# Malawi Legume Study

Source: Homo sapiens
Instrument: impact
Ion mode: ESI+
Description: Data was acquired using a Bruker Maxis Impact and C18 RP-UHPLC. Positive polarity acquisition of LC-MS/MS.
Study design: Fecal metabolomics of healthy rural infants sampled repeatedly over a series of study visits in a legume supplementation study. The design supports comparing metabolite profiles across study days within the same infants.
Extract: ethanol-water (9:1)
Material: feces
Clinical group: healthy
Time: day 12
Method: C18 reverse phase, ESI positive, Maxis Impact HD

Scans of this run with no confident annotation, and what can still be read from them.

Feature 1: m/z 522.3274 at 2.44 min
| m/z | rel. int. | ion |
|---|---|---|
| 126.0549 | 153 | C6H8NO2+ |
| 168.0645 | 78 |  |
| 183.1479 | 84 |  |
| 184.1489 | 125 |  |
| 185.0057 | 78 |  |
| 211.1394 | 261 | C6H19N4O4+ |
| 215.1385 | 266 | C10H19N2O3+ |
| 216.1407 | 84 |  |
| 230.0783 | 75 | C8H12N3O5+ |
| 268.0992 | 81 |  |
| 305.1924 | 93 |  |
| 312.1911 | 449 | C15H26N3O4+ |
| 337.0884 | 101 |  |
| 346.0085 | 84 |  |
| 401.0114 | 78 |  |
| 409.2126 | 75 |  |
| 409.2458 | 319 |  |
| 410.2385 | 116 | C19H32N5O5+ |
| 423.1718 | 75 |  |
| 454.0941 | 84 |  |
| 457.0104 | 107 |  |
| 522.3291 | 999 | C26H44N5O6+ (precursor) |
C26H44N5O6+; most likely C26H43N5O6 as [M+H]+. No structure assigned. Likely class: Polypeptides. This scan alone may not settle the call. Confidence 0.93.
Possible structures for C26H43N5O6 [M+H]+ (probability): CCC(C)C(N)C(=O)N1CCCC1C(=O)N1CCCC1C(=O)N1CCCC1C(=O)NC(C(=O)O)C(C)C (in silico), p=8% | CC(C)CC(N)C(=O)N1CCCC1C(=O)N1CCCC1C(=O)N1CCCC1C(=O)NC(C(=O)O)C(C)C (in silico), p=7% | not listed, p=85%

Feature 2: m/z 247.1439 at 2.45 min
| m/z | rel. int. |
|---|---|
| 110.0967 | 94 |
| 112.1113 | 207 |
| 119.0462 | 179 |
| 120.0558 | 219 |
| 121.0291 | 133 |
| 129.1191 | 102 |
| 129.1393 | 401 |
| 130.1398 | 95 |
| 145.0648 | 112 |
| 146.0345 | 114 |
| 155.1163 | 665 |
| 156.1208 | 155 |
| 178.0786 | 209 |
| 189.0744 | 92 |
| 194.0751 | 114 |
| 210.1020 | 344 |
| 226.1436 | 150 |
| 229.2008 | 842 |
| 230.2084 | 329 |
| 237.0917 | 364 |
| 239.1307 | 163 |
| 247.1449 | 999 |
Tentative composition C14H19N2O2+. This scan alone may not settle the call. Some main peaks are unassigned, so the spectrum may be mixed.

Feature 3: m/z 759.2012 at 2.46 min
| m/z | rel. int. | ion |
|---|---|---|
| 133.0478 | 96 |  |
| 145.0453 | 87 |  |
| 164.0655 | 67 |  |
| 170.9957 | 60 |  |
| 259.0840 | 79 |  |
| 284.8468 | 106 |  |
| 296.1006 | 96 |  |
| 303.0511 | 999 | C15H11O7+ |
| 304.0555 | 204 |  |
| 311.1822 | 71 |  |
| 355.9751 | 56 |  |
| 445.2078 | 69 | C21H33O10+ |
| 465.0924 | 71 |  |
| 465.7450 | 67 |  |
| 479.8955 | 62 |  |
| 504.7791 | 73 |  |
| 521.4372 | 60 |  |
| 540.4299 | 67 |  |
| 557.3751 | 71 |  |
| 597.1499 | 69 |  |
| 627.1581 | 62 | C27H31O17+ |
| 674.9132 | 87 |  |
C32H39O21+; most likely C32H38O21 as [M+H]+. No structure assigned. Likely class: Flavonoids. Confidence 0.76.
Possible structures for C32H38O21 [M+H]+ (probability): O=c1c(OC2OC(CO)C(OC3OC(CO)C(O)C3O)C(O)C2OC2OC(CO)C(O)C(O)C2O)c(-c2ccc(O)c(O)c2)oc2cc(O)cc(O)c12 (in silico), p=5% | O=c1c(OC2OC(CO)C(O)C(OC3OC(CO)C(O)C(O)C3O)C2OC2OCC(O)C(O)C2O)c(-c2ccc(O)c(O)c2)oc2cc(O)cc(O)c12, p=4% | O=c1c(OC2OC(COC3OC(CO)C(O)C3O)C(O)C(O)C2OC2OC(CO)C(O)C(O)C2O)c(-c2ccc(O)c(O)c2)oc2cc(O)cc(O)c12 (in silico), p=3% | not listed, p=88%

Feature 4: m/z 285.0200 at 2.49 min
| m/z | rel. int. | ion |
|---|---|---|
| 92.0482 | 66 | C6H6N+ (piece *c1ccc(N)cc1) |
| 93.0532 | 21 |  |
| 108.0439 | 172 | C6H6NO+ |
| 125.0762 | 22 |  |
| 135.0821 | 30 |  |
| 156.0107 | 999 | C6H6NO2S+ (piece *S(=O)(=O)c1ccc(N)cc1) |
| 157.0132 | 53 |  |
| 157.1348 | 28 |  |
| 158.0092 | 28 |  |
| 162.0533 | 34 |  |
| 163.0707 | 21 |  |
| 197.0811 | 21 |  |
| 228.0310 | 25 |  |
| 238.0202 | 23 |  |
| 262.9994 | 34 |  |
| 268.1638 | 24 |  |
| 269.1736 | 23 |  |
| 283.1508 | 42 |  |
| 285.0213 | 478 | C10H10ClN4O2S+ (precursor) |
[M+H]+ of C10H9ClN4O2S, probably Sulfachloropyridazine, Nc1ccc(S(=O)(=O)Nc2ccc(Cl)nn2)cc1. Likely class: Benzene and substituted derivatives. Confidence 0.73.
Possible structures for C10H9ClN4O2S [M+H]+ (probability): Sulfachloropyridazine, Nc1ccc(S(=O)(=O)Nc2ccc(Cl)nn2)cc1, p=73% | Sulfaclozine, Nc1ccc(S(=O)(=O)Nc2cncc(Cl)n2)cc1, p=9% | not listed, p=18%

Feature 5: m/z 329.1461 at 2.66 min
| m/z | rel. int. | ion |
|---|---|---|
| 105.0332 | 44 | C7H5O+ |
| 116.0671 | 34 |  |
| 123.1172 | 35 |  |
| 147.0453 | 35 |  |
| 148.0391 | 50 | C8H6NO2+ |
| 149.0249 | 48 |  |
| 149.0588 | 999 | C9H9O2+ (piece *C=Cc1ccc(O)c(OC)c1) |
| 149.1391 | 51 |  |
| 159.1199 | 46 |  |
| 165.0515 | 110 | C7H10NaO3+ |
| 177.0587 | 69 |  |
| 189.1151 | 37 |  |
| 209.1579 | 55 |  |
| 243.0551 | 48 |  |
| 244.0235 | 46 |  |
| 247.0556 | 39 |  |
| 256.9897 | 60 |  |
| 284.1186 | 34 |  |
| 289.0361 | 67 |  |
| 292.1970 | 50 |  |
| 327.2237 | 34 |  |
| 329.1445 | 513 | C16H22N2NaO4+ (precursor) |
[M+Na]+ of C16H22N2O4, probably COc1cc(C=CC(=O)NCCCCNC(C)=O)ccc1O. Likely class: Cinnamic acids and derivatives. Another ion of the same compound would help confirm this. Confidence 0.77.

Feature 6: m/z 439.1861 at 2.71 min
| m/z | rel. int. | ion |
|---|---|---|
| 119.0489 | 120 | C8H7O+ |
| 147.0439 | 990 | C9H7O2+ |
| 163.0574 | 54 |  |
| 201.0561 | 302 | C12H9O3+ |
| 202.0570 | 90 |  |
| 204.0995 | 554 |  |
| 205.1046 | 143 |  |
| 221.1306 | 81 |  |
| 256.0588 | 210 | C14H10NO4+ |
| 258.8359 | 58 |  |
| 275.1739 | 246 | C16H23N2O2+ |
| 276.1741 | 122 | C20H22N+ |
| 277.0992 | 67 |  |
| 280.0754 | 74 |  |
| 292.2035 | 833 |  |
| 293.2025 | 212 | C20H25N2+ |
| 298.1021 | 70 |  |
| 323.0877 | 119 |  |
| 324.0941 | 63 |  |
| 394.1730 | 77 |  |
| 422.1620 | 99 | C24H24NO6+ (loss of NH3) |
| 439.1862 | 999 | C24H27N2O6+ (precursor) |
Tentative composition C24H27N2O6+. This scan alone may not settle the call. Confidence 0.74.

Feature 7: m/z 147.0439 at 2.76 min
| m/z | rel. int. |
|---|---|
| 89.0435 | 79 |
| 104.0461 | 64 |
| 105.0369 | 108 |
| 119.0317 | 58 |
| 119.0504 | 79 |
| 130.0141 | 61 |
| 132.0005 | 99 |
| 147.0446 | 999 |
Tentative composition C9H7O2+.

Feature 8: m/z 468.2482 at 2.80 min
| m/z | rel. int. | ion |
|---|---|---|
| 119.0476 | 54 |  |
| 145.0293 | 127 | C9H5O2+ |
| 147.0433 | 125 | C9H7O2+ |
| 149.0610 | 42 | C9H9O2+ |
| 163.0426 | 40 |  |
| 177.0535 | 220 |  |
| 204.0981 | 84 | C7H14N3O4+ |
| 205.1070 | 46 | C9H17O5+ |
| 221.1302 | 38 | C12H17N2O2+ |
| 233.1304 | 31 | C13H17N2O2+ |
| 234.1088 | 63 | C8H16N3O5+ |
| 235.1162 | 48 |  |
| 274.1844 | 37 |  |
| 292.2012 | 104 | C16H26N3O2+ |
| 293.2010 | 84 | C20H25N2+ |
| 302.8779 | 31 |  |
| 304.2036 | 38 |  |
| 309.1256 | 38 |  |
| 322.2137 | 82 | C17H28N3O3+ |
| 349.0567 | 31 |  |
| 456.2462 | 34 |  |
| 468.2484 | 999 | C26H34N3O5+ (precursor) |
[M+H]+ of C26H33N3O5; a weak lead is COc1cc(C=CC(=O)N(CCCN)CCCCNC(=O)C=Cc2ccc(O)cc2)ccc1O or something close to it. Confidence 0.51.
Possible structures for C26H33N3O5 [M+H]+ (probability): COc1cc(C=CC(=O)N(CCCCN)CCCNC(=O)C=Cc2ccc(O)cc2)ccc1O, p=9% | COc1cc(C=CC(=O)NCCCN(CCCCN)C(=O)C=Cc2ccc(O)cc2)ccc1O, p=6% | COc1cc(C=CC(=O)NCCCCNCCCNC(=O)C=Cc2ccc(O)cc2)ccc1O, p=6% | COc1cc(C=CC(=O)N(CCCN)CCCCNC(=O)C=Cc2ccc(O)cc2)ccc1O, p=4% | not listed, p=75%

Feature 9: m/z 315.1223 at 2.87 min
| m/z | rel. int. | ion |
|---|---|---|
| 105.0337 | 107 | C7H5O+ benzoyl |
| 149.0588 | 999 | C9H9O2+ (piece *CCOC(=O)c1ccccc1) |
| 150.0637 | 112 |  |
[M+H]+ of C18H18O5, probably Diethylene glycol dibenzoate, O=C(OCCOCCOC(=O)c1ccccc1)c1ccccc1. Confidence 0.84.
Possible structures for C18H18O5 [M+H]+ (probability): Diethylene glycol dibenzoate, O=C(OCCOCCOC(=O)c1ccccc1)c1ccccc1, p=84% | not listed, p=16%

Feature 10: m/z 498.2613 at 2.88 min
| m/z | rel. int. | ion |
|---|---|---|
| 145.0248 | 84 | C4H5N2O4+ |
| 149.0589 | 74 | C9H9O2+ |
| 177.0523 | 844 |  |
| 190.0539 | 84 |  |
| 221.0322 | 100 |  |
| 234.1109 | 223 | C13H16NO3+ |
| 235.1153 | 89 |  |
| 257.1150 | 92 | C11H17N2O5+ |
| 284.0725 | 76 |  |
| 301.1093 | 189 | C17H17O5+ |
| 302.1404 | 84 | C17H20NO4+ |
| 305.1855 | 118 | C17H25N2O3+ |
| 313.0919 | 92 |  |
| 318.1034 | 79 |  |
| 322.2150 | 447 |  |
| 323.2302 | 100 |  |
| 330.1732 | 100 |  |
| 337.0993 | 160 |  |
| 383.1660 | 76 | C26H23O3+ |
| 460.1382 | 95 |  |
| 479.1476 | 152 |  |
| 498.2574 | 999 | C27H36N3O6+ (precursor) |
[M+H]+ of C27H35N3O6; best candidate, uncertain: Di-feruloyl-spermidine, COc1cc(C=CC(=O)NCCCCNCCCNC(=O)C=Cc2ccc(O)c(OC)c2)ccc1O. Confidence 0.55.
Possible structures for C27H35N3O6 [M+H]+ (probability): Di-feruloyl-spermidine, COc1cc(C=CC(=O)NCCCCNCCCNC(=O)C=Cc2ccc(O)c(OC)c2)ccc1O, p=55% | COc1cc(C=CC(=O)NCCCN(CCCCN)C(=O)C=Cc2ccc(O)c(OC)c2)ccc1O, p=13% | COc1cc(C=CC(=O)NCCCCN(CCCN)C(=O)C=Cc2ccc(O)c(OC)c2)ccc1O, p=11% | COc1cc(C=CC(=O)N(CCCCNCCCN)C(=O)C=Cc2ccc(O)c(OC)c2)ccc1O, p=5% | not listed, p=16%

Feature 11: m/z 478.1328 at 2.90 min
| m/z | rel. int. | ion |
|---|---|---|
| 136.0729 | 110 |  |
| 147.0460 | 74 |  |
| 179.0012 | 98 |  |
| 213.0817 | 57 |  |
| 256.0970 | 215 | C15H14NO3+ |
| 263.1356 | 176 |  |
| 272.1593 | 72 |  |
| 276.9814 | 63 | C8H5O11+ |
| 281.8129 | 59 |  |
| 284.0814 | 174 |  |
| 294.0986 | 70 | C14H16NO6+ |
| 299.8981 | 61 |  |
| 302.1026 | 999 | C16H16NO5+ |
| 304.1183 | 92 | C16H18NO5+ |
| 330.1396 | 84 |  |
| 336.9439 | 57 |  |
| 337.0984 | 78 |  |
| 342.9890 | 68 |  |
| 412.0083 | 76 |  |
| 427.0251 | 63 |  |
| 461.1126 | 65 |  |
| 478.1382 | 321 | C22H24NO11+ (precursor) |
Tentative composition C22H24NO11+. This scan alone may not settle the call. Confidence 0.88.

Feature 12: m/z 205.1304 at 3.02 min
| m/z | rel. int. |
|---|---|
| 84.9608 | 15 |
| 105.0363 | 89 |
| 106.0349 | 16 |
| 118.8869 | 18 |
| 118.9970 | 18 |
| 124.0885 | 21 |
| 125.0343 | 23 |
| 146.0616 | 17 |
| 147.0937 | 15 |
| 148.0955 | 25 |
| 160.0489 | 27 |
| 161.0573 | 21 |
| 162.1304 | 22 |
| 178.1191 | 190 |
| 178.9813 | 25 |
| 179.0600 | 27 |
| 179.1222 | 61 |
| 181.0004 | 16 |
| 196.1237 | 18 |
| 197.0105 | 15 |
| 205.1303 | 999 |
Ion formula C10H18N2NaO+; adduct and structure open. This scan alone may not settle the call.

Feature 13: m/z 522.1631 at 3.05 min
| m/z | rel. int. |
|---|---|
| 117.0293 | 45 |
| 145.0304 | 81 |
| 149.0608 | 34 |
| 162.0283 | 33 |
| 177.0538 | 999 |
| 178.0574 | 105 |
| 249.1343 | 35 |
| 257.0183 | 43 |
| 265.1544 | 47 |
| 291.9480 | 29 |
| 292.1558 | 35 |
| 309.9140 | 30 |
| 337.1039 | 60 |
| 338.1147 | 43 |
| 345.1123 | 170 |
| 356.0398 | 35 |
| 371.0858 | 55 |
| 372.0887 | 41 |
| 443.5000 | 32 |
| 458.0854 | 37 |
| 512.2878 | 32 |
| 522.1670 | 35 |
Tentative composition C24H29N2O9S+. The selected precursor is its M+1 isotope peak. Confidence 0.64.

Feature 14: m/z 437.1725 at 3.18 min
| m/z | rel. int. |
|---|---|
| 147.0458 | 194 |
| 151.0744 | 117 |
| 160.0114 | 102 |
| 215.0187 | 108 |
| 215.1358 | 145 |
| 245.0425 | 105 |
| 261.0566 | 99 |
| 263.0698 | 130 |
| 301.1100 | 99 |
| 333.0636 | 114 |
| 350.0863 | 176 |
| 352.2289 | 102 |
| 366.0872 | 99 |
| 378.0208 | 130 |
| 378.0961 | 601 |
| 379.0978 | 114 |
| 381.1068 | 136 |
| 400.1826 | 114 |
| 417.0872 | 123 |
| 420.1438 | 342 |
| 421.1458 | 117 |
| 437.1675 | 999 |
Tentative composition C24H25N2O6+. This scan alone may not settle the call.

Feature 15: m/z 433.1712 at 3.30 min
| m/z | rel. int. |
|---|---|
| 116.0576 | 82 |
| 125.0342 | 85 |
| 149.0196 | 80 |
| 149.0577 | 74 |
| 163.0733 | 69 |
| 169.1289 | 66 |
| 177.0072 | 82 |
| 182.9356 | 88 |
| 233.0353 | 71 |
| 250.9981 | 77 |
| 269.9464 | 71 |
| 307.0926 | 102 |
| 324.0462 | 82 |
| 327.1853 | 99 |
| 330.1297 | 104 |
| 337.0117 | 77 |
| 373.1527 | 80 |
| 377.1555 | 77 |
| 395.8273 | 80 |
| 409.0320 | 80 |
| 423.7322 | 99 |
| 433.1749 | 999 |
Tentative composition C23H26N2NaO5+. Another ion of the same compound would help confirm this.

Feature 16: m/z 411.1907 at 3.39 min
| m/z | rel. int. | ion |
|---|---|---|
| 89.1099 | 23 |  |
| 117.0343 | 38 |  |
| 119.0491 | 40 | C8H7O+ (piece *C=Cc1ccc(O)cc1) |
| 134.0376 | 21 |  |
| 145.0279 | 220 | C9H5O2+ |
| 146.0303 | 30 |  |
| 147.0436 | 351 | C9H7O2+ coumaroyl acylium |
| 149.0579 | 62 |  |
| 177.0542 | 999 | C10H9O3+ feruloyl acylium |
| 178.0569 | 107 |  |
| 218.1152 | 35 |  |
| 235.1433 | 388 | C13H19N2O2+ (piece *NCCCCNC(=O)C=Cc1ccc(O)cc1) |
| 236.1455 | 70 |  |
| 261.1241 | 55 | C14H17N2O3+ |
| 265.1539 | 358 | C14H21N2O3+ |
| 266.1573 | 30 |  |
| 291.1327 | 35 |  |
| 393.1843 | 27 |  |
| 411.1917 | 528 | C23H27N2O5+ (precursor) |
[M+H]+ of C23H26N2O5, probably COc1cc(C=CC(=O)NCCCCNC(=O)C=Cc2ccc(O)cc2)ccc1O. Likely class: Cinnamic acids and derivatives. Confidence 0.72.
Possible structures for C23H26N2O5 [M+H]+ (probability): COc1cc(C=CC(=O)NCCCCNC(=O)C=Cc2ccc(O)cc2)ccc1O, p=72% | Coumaroyl feruloylputrescine, COc1cc(C=CC(=O)N(CCCCN)C(=O)C=Cc2ccc(O)cc2)ccc1O, p=4% | not listed, p=24%

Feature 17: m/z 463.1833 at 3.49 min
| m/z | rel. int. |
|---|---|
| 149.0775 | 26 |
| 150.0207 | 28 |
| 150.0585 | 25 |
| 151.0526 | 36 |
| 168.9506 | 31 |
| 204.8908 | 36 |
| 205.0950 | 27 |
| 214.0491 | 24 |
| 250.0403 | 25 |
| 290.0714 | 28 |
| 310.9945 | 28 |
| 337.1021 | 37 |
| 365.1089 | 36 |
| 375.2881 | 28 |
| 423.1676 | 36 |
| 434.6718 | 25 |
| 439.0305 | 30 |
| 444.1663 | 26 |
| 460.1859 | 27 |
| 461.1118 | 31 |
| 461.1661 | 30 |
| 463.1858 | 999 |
Tentative composition C24H28N2NaO6+. This scan alone may not settle the call.

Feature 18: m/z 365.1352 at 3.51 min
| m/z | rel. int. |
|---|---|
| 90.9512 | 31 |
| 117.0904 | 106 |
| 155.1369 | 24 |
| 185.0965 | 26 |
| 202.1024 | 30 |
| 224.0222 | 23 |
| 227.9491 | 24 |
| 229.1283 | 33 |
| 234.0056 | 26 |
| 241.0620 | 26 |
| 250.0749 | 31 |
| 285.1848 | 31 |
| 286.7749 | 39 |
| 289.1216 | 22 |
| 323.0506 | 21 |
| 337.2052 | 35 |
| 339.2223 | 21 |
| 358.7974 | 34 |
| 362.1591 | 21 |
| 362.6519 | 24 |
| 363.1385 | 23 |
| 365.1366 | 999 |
Ion formula C20H22NaO5+; adduct and structure open. Another ion of the same compound would help confirm this.

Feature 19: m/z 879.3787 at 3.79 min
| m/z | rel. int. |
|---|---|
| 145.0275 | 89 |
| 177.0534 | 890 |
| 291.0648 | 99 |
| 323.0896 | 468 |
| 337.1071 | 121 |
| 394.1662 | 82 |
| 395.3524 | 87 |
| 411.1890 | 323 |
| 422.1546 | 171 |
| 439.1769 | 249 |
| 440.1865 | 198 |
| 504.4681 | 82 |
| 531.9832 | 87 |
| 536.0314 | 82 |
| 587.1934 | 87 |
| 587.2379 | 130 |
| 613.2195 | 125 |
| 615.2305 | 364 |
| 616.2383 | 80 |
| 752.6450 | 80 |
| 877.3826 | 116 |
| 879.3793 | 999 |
Tentative composition C48H55N4O12+. This scan alone may not settle the call. Confidence 0.72.

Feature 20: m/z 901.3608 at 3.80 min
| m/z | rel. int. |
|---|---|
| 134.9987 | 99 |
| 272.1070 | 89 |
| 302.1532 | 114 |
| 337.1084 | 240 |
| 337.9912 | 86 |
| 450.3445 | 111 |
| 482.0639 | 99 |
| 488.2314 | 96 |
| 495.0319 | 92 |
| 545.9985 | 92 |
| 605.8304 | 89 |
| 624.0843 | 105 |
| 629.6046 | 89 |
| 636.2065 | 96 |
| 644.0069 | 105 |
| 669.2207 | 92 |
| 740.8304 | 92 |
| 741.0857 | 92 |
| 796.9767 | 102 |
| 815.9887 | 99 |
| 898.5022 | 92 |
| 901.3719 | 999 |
Tentative composition C48H54N4NaO12+. Another ion of the same compound would help confirm this. Confidence 0.72.

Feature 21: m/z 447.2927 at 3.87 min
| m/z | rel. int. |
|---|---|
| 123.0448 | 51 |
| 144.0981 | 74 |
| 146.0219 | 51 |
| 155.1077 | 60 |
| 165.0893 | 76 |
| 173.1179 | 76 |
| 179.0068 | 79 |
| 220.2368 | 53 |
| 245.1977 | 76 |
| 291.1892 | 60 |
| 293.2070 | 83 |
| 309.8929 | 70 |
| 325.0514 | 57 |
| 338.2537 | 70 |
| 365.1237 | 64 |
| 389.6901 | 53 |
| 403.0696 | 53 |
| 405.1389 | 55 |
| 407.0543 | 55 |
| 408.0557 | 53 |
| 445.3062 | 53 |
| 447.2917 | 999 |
Tentative composition C21H44NaO8+. Another ion of the same compound would help confirm this.

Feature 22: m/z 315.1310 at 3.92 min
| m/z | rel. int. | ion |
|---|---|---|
| 105.0331 | 107 | C7H5O+ |
| 149.0591 | 999 | C9H9O2+ |
| 150.0617 | 138 |  |
| 287.1363 | 21 |  |
Tentative composition C15H20N2NaO4+. This scan alone may not settle the call. Confidence 0.68.
